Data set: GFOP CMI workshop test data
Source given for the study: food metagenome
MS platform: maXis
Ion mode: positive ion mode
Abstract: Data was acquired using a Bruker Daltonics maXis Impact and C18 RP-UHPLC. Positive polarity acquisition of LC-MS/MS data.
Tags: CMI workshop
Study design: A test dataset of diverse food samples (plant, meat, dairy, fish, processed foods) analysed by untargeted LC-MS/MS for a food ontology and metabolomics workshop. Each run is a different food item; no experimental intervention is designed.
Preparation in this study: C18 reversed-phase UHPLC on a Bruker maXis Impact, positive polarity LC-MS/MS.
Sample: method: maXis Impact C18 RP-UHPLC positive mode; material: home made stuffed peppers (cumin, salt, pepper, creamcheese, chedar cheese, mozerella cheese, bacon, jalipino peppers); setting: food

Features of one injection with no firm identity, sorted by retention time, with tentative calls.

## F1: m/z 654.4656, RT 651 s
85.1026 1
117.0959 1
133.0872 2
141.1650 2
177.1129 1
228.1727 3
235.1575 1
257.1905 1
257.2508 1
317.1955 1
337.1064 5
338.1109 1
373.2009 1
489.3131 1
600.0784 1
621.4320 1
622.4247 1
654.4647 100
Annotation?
Low-mass fragments fit 141.1650 C10H21+, 85.1026 C6H13+. Formula: undetermined. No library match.

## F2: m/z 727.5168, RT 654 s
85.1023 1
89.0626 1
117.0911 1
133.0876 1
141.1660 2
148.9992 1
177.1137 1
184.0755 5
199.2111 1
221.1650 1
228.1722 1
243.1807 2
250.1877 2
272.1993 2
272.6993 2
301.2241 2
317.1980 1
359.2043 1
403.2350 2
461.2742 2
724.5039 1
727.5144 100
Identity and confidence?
Low-mass fragments fit 85.1023 C6H13+. Formula: undetermined. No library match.

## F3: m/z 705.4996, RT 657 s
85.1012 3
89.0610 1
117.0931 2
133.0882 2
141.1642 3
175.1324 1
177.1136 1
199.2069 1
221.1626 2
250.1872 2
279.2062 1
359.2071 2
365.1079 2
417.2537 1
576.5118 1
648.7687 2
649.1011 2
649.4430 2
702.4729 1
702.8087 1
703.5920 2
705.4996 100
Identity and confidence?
Low-mass fragments fit 141.1642 C10H21+, 89.0610 C4H9O2+, 85.1012 C6H13+. Possible markers: 89.0610 (polyethylene glycol unit). Formula: undetermined. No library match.

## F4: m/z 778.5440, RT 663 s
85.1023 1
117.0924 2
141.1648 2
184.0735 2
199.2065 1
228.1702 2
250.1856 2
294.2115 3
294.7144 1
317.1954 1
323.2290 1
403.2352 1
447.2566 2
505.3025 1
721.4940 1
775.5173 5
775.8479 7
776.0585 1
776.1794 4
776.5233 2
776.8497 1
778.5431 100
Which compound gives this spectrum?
Low-mass fragments fit 141.1648 C10H21+, 117.0924 C6H13O2+, 85.1023 C6H13+. Formula: undetermined. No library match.

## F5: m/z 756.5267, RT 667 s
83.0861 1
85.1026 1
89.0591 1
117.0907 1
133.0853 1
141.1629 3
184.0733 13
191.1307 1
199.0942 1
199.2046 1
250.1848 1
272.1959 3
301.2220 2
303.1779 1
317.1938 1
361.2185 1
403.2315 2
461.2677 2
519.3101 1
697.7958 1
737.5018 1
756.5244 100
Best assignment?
Low-mass fragments fit 141.1629 C10H21+, 89.0591 C4H9O2+, 85.1026 C6H13+, 83.0861 C6H11+. Formula: undetermined. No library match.

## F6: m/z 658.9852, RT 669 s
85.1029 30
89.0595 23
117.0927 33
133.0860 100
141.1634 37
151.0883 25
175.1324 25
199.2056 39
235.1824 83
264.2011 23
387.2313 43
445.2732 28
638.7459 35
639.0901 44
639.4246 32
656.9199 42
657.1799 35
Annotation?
Low-mass fragments fit 141.1634 C10H21+, 117.0927 C6H13O2+, 89.0595 C4H9O2+, 85.1029 C6H13+. Possible markers: 89.0595 (polyethylene glycol unit). Formula: undetermined. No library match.

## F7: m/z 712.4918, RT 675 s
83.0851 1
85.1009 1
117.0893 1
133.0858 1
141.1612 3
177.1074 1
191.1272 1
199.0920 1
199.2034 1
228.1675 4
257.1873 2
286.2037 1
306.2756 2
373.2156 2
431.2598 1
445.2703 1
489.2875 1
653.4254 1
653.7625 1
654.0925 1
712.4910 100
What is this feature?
Low-mass fragments fit 85.1009 C6H13+, 83.0851 C6H11+. Formula: undetermined. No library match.

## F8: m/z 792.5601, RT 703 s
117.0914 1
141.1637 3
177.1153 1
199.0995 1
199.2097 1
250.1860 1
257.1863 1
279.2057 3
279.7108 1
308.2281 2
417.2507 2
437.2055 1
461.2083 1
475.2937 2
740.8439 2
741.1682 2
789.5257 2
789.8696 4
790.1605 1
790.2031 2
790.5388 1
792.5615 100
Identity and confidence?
Tentative composition C45H79NO8P+. This scan alone may not settle the call.

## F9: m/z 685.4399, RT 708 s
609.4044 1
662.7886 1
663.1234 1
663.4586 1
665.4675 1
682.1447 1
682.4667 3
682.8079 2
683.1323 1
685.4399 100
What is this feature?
Tentative composition C42H63NaO4P+. This ion alone may not settle the call.

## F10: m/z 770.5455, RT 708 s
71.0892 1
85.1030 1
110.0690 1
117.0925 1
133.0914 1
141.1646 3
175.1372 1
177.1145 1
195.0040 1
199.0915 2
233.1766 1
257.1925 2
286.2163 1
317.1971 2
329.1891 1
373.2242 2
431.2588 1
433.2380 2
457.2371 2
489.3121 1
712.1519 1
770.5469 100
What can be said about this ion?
Low-mass fragments fit 141.1646 C10H21+, 117.0925 C6H13O2+. Formula: undetermined. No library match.

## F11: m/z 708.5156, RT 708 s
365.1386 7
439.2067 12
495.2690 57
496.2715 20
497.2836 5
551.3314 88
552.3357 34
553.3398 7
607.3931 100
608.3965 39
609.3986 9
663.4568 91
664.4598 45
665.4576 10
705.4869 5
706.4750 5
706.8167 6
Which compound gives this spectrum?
Mass differences fit C2H7N to 663.4568. Ranked ion formulas (unconfirmed): C37H75NO9P+ (84% of fragment height). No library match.

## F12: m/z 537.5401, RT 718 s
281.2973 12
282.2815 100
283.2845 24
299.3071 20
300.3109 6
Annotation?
[M+H]+ of C34H68N2O2; a weak lead is N-[2-(hexadecanoylamino)ethyl]hexadecanamide, CCCCCCCCCCCCCCCC(=O)NCCNC(=O)CCCCCCCCCCCCCCC or something close to it. Likely class: Fatty Acyls.
Assigned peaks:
  281.2973 C18H37N2+
  282.2815 C18H36NO+
  299.3071 C18H39N2O+
Possible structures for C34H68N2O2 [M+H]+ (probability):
  N-[2-(hexadecanoylamino)ethyl]hexadecanamide, CCCCCCCCCCCCCCCC(=O)NCCNC(=O)CCCCCCCCCCCCCCC 68%
  something else 32%
